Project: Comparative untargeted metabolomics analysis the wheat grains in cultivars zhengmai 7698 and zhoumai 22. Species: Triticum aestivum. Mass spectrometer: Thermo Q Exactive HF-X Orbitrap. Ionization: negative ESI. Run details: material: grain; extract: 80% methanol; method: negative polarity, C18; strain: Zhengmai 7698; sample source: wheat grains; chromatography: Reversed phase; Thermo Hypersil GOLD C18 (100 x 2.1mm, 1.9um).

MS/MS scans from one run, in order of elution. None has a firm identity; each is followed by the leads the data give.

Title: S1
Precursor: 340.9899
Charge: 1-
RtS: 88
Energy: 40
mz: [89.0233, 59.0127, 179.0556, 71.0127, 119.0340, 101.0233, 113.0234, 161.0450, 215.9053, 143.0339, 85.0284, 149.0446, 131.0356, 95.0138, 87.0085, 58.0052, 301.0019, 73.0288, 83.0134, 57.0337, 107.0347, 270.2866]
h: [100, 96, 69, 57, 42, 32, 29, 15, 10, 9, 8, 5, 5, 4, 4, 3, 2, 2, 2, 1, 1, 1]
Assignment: No confident formula. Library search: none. The spectrum may be mixed.

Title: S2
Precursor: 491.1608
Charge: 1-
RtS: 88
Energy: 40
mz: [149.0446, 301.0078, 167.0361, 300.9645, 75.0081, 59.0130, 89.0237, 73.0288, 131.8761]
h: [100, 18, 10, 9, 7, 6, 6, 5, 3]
assignment: ["C5H9O5-", null, null, null, "C2H3O3-", "C2H3O2-", "C3H5O3-", "C3H5O2-", null]
Assignment: Ion formula probably C17H31O16-. This scan alone may not settle the call. Estimated probability 0.77.

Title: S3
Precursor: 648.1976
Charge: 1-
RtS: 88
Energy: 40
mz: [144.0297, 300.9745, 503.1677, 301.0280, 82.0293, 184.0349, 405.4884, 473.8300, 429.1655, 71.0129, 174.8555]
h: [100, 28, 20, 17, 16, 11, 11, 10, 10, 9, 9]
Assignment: No confident formula. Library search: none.

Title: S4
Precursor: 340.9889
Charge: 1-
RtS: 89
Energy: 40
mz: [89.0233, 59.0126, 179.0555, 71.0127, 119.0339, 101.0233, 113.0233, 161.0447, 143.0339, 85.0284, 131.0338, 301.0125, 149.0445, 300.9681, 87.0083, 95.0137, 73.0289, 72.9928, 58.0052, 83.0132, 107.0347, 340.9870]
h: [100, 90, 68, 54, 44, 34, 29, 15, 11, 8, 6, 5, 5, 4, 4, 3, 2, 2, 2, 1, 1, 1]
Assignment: No confident formula. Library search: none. The spectrum may be mixed.

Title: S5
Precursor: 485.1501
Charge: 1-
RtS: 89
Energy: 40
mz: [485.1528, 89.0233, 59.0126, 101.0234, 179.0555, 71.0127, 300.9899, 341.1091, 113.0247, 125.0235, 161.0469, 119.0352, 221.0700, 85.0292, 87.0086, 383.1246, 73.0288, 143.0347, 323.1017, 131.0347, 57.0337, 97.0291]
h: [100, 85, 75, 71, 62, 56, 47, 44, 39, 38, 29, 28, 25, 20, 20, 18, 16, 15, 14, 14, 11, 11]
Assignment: Candidate ion formulas, none certain: C23H25N4O6S-, score 0.27. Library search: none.

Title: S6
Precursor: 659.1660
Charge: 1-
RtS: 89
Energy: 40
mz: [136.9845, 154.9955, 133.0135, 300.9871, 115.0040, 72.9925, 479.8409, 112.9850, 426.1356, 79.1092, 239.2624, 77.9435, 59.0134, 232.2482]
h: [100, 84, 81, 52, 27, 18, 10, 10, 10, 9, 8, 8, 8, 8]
assignment: ["C4H2NaO4-", "C4H4NaO5-", "C4H5O5-", "C3H9O16-", null, "C2HO3-", null, "C2H2NaO4-", null, null, null, null, "C2H3O2-", null]
Assignment: Ion formula probably C22H36NaO21-. Another ion of the same compound would help confirm this. Estimated probability 0.68.

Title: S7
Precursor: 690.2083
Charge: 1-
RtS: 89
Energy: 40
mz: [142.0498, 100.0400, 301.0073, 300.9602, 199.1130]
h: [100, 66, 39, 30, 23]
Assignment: No confident formula. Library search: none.

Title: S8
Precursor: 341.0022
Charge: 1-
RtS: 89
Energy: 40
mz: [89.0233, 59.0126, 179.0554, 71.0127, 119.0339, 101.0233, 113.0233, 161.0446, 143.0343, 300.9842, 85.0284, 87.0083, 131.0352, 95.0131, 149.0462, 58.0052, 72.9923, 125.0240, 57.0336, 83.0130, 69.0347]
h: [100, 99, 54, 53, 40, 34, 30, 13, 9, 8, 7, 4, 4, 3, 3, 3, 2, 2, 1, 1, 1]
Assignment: Candidate ion formulas, none certain: C11H9N4O5S2-, score 0.43. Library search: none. The spectrum may be mixed.

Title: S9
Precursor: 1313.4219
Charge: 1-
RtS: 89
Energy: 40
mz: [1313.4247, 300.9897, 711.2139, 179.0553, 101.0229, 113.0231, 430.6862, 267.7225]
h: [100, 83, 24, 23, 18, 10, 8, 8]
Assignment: No confident formula. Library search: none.

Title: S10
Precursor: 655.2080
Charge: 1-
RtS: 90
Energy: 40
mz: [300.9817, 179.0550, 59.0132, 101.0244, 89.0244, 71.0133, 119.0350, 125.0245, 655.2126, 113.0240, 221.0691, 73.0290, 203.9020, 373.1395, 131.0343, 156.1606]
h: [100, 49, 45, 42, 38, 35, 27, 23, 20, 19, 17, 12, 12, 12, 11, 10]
assignment: [null, "C6H11O6-", "C2H3O2-", "C4H5O3-", "C3H5O3-", "C3H3O2-", "C4H7O4-", null, null, "C5H5O3-", null, "C3H5O2-", null, null, "C5H7O4-", null]
Assignment: Ion formula probably C26H39O19-. Estimated probability 0.83.

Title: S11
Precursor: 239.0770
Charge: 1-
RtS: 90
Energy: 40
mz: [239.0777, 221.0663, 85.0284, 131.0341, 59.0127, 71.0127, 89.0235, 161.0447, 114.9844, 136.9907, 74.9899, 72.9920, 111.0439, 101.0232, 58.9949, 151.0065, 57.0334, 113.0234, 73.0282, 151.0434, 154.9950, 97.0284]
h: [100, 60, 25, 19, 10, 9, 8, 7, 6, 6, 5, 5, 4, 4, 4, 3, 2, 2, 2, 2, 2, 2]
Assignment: Neutral losses: C6H12O6 to 59.0127. No confident formula. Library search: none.

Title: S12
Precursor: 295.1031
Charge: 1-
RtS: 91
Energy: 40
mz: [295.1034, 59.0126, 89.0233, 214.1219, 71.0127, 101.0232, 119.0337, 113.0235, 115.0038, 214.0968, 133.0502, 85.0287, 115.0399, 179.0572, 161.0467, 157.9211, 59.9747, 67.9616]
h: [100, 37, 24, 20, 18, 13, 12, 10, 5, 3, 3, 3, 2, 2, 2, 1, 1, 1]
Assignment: No confident formula. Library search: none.

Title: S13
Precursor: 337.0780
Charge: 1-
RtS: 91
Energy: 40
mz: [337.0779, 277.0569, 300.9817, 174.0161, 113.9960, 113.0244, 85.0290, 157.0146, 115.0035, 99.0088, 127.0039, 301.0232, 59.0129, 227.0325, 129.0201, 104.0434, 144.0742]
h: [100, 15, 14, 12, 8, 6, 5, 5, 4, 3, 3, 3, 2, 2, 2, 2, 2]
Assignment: No confident formula. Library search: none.

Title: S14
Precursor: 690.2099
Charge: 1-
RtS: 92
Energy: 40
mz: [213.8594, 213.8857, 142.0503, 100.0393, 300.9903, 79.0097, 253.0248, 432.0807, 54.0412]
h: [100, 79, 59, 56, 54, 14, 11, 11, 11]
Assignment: No confident formula. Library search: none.

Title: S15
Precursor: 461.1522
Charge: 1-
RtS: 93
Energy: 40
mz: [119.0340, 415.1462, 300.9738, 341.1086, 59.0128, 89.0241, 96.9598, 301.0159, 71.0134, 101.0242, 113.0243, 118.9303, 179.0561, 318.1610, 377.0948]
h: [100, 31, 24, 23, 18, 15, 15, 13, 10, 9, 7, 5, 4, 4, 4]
assignment: ["C4H7O4-", null, null, null, "C2H3O2-", "C3H5O3-", null, null, "C3H3O2-", "C4H5O3-", "C5H5O3-", null, null, null, null]
Assignment: Ion formula probably C16H29O15-. Estimated probability 0.74.

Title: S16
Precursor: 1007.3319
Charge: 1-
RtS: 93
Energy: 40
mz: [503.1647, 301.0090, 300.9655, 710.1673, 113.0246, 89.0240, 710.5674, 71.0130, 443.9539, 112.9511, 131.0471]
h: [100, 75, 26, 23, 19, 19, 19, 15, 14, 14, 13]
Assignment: Possibly a dimer of the ion at 503.1647. No confident formula. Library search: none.

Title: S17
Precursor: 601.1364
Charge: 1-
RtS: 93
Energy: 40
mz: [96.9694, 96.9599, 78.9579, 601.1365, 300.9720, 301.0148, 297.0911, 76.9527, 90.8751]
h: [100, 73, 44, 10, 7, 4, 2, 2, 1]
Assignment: Candidate ion formulas, none certain: C22H34O15PS-, score 0.09. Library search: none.

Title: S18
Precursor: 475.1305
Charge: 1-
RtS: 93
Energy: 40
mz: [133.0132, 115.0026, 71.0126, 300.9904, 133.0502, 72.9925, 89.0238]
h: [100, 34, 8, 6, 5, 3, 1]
assignment: ["C4H5O5-", "C4H3O4-", "C3H3O2-", null, "C5H9O4-", null, null]
Assignment: Ion formula probably C16H27O16-. Estimated probability 0.51.

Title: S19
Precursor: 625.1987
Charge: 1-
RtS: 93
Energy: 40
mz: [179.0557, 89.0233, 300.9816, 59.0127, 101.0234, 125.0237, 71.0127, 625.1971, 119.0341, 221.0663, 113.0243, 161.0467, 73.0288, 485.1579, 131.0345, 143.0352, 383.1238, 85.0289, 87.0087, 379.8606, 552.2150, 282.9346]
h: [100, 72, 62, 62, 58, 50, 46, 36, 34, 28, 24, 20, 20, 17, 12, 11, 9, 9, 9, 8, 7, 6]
assignment: ["C6H11O6-", "C3H5O3-", null, "C2H3O2-", "C4H5O3-", "C6H5O3-", "C3H3O2-", "C25H37O18- (precursor)", "C4H7O4-", null, "C5H5O3-", null, "C3H5O2-", null, "C5H7O4-", null, null, "C4H5O2-", "C3H3O3-", null, null, null]
Assignment: Tentatively COc1ccc(OC2OC(COC3OC(COC4OC(CO)C(O)C(O)C4O)C(O)C(O)C3O)C(O)C(O)C2O)cc1O or a related isomer (C25H38O18, [M-H]-). Estimated probability 0.51.

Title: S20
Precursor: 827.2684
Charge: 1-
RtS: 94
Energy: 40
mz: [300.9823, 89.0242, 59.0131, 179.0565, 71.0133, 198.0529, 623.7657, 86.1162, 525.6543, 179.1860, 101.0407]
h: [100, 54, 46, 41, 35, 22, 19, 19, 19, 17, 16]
assignment: [null, "C3H5O3-", "C2H3O2-", null, "C3H3O2-", null, null, null, null, null, null]
Assignment: Tentatively 1F-Fructofuranosylnystose, OCC1OC(OC2(COC3(COC4(COC5(CO)OC(CO)C(O)C5O)OC(CO)C(O)C4O)OC(CO)C(O)C3O)OC(CO)C(O)C2O)C(O)C(O)C1O or a related isomer (C30H52O26, [M-H]-). Class: Organooxygen compounds. Estimated probability 0.69.
Ranked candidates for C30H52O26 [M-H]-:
1F-Fructofuranosylnystose, OCC1OC(OC2(COC3(COC4(COC5(CO)OC(CO)C(O)C5O)OC(CO)C(O)C4O)OC(CO)C(O)C3O)OC(CO)C(O)C2O)C(O)C(O)C1O 69%
something else 31%

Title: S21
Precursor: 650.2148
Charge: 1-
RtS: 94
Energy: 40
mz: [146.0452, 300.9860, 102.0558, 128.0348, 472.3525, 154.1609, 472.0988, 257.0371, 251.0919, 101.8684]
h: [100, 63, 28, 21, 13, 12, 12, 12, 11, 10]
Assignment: No confident formula. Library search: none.

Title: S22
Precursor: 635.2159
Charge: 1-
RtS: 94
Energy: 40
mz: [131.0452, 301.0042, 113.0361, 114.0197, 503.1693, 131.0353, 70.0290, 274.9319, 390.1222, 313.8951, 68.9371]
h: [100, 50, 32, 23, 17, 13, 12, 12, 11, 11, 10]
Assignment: Neutral losses: C5H8O4 to 503.1693. No confident formula. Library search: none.
